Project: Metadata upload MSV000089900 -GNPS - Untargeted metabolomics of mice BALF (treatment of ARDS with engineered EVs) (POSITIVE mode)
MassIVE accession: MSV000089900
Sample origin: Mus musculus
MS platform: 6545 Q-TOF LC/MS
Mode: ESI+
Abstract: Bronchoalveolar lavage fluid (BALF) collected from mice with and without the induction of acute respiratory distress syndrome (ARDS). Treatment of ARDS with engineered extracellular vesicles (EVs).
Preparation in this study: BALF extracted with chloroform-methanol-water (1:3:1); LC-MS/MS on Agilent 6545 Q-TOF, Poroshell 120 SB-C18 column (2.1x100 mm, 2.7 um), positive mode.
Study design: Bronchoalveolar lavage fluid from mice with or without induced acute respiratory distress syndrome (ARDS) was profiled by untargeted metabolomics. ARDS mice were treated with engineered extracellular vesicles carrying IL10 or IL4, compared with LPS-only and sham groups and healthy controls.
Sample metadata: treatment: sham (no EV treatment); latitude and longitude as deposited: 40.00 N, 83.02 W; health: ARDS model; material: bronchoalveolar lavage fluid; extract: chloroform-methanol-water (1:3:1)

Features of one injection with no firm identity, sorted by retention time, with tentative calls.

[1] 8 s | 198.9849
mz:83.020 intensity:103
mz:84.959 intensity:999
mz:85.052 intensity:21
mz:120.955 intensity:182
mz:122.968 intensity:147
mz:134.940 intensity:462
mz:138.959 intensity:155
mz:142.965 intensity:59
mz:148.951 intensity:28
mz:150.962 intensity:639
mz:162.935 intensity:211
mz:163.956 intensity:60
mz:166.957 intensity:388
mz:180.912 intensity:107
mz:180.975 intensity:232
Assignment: Likely inorganic or metal-containing ion.

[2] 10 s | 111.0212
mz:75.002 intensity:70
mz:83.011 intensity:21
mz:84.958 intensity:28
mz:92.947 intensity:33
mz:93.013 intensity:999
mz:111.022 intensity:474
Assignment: Tentative composition CH7N2O2S+. Another ion of the same compound would help confirm this.

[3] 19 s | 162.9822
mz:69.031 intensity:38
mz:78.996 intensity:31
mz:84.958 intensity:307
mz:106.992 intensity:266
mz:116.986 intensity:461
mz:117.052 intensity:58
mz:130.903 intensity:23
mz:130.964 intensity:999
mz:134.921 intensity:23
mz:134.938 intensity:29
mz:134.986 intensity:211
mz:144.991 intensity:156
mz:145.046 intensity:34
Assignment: Likely inorganic or metal-containing ion.

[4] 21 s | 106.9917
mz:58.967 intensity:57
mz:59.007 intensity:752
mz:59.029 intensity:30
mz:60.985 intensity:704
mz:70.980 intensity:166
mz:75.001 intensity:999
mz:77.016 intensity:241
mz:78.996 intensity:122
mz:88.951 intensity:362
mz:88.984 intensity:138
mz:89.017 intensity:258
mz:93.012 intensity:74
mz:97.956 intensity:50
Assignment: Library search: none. No confident formula. Losses from the precursor: CO to 78.996, CH2O2 to 60.985.

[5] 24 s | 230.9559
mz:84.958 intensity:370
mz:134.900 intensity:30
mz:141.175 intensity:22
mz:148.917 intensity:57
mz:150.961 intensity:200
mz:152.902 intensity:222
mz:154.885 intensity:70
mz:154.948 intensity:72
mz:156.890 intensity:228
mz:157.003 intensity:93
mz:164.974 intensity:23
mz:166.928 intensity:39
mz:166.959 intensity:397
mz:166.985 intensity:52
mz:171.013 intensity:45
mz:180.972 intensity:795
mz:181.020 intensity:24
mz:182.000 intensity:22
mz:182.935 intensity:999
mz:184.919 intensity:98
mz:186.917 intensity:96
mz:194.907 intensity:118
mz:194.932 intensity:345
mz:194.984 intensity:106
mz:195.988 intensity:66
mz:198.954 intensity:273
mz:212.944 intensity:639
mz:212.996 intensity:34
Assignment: Likely inorganic or metal-containing ion.

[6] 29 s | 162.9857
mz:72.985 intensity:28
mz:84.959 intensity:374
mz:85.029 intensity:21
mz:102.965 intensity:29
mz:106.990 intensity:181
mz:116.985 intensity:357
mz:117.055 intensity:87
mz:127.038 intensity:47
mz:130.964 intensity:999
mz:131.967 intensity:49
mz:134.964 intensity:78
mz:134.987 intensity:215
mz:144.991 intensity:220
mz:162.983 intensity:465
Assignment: Likely inorganic or metal-containing ion.

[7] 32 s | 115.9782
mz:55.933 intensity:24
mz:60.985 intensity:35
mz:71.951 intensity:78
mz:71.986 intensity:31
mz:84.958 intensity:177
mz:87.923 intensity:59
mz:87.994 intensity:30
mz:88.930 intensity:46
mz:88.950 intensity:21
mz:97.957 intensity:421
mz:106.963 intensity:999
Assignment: Likely inorganic or metal-containing ion.

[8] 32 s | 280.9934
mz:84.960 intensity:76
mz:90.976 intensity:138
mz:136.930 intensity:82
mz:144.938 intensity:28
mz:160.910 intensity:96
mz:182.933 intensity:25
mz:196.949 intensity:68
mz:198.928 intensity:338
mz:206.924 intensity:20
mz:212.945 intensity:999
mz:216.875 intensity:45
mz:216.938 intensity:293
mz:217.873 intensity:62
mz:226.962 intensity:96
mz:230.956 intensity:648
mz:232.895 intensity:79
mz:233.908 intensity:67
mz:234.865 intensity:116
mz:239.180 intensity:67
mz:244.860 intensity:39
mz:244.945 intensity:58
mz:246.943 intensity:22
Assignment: Likely inorganic or metal-containing ion.

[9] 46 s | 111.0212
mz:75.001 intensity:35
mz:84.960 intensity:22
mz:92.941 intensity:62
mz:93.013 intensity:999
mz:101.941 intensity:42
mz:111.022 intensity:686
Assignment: Tentative composition CH7N2O2S+. A better scan would help confirm this.

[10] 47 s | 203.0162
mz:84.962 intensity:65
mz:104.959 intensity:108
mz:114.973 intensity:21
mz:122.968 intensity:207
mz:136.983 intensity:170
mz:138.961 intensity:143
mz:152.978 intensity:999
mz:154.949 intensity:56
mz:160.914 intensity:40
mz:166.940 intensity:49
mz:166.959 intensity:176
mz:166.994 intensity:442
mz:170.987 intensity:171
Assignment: Likely inorganic or metal-containing ion.

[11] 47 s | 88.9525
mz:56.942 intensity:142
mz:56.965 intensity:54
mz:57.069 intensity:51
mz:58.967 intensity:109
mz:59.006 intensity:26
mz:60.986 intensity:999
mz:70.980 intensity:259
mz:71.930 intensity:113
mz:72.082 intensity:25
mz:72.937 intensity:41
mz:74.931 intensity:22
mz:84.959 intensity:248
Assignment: Likely inorganic or metal-containing ion.

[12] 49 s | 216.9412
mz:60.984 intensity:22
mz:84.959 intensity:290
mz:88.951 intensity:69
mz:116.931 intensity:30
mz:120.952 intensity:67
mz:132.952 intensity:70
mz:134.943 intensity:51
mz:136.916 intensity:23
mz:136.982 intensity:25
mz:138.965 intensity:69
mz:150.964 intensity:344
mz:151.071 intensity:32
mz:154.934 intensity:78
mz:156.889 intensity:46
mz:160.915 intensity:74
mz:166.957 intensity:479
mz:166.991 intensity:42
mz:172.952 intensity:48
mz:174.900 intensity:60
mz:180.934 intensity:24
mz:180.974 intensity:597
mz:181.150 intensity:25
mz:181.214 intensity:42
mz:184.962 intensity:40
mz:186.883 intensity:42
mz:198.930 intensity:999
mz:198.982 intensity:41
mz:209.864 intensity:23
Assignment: Likely inorganic or metal-containing ion.

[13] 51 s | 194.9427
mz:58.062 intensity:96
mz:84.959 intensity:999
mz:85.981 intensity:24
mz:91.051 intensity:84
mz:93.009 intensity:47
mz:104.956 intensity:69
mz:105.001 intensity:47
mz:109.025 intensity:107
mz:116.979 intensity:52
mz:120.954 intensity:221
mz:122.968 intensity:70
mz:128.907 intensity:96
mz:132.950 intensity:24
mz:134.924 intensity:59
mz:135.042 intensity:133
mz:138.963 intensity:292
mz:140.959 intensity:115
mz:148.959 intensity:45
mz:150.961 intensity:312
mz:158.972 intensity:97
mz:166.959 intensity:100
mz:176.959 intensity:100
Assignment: Likely inorganic or metal-containing ion. A better scan would help confirm this.

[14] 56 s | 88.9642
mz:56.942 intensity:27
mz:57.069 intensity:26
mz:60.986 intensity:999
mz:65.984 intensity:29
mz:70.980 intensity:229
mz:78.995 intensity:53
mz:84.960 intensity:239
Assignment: Likely inorganic or metal-containing ion.

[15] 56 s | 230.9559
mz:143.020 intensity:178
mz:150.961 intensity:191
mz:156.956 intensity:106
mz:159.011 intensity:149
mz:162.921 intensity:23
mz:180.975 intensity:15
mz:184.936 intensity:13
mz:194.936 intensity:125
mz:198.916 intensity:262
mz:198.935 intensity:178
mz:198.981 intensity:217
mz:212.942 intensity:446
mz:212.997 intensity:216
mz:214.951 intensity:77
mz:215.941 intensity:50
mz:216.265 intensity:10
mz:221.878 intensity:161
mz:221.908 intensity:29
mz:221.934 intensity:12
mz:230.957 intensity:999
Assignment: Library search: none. No confident formula. Losses from the precursor: 2 H2O to 194.936, C2H2O3 to 156.956.
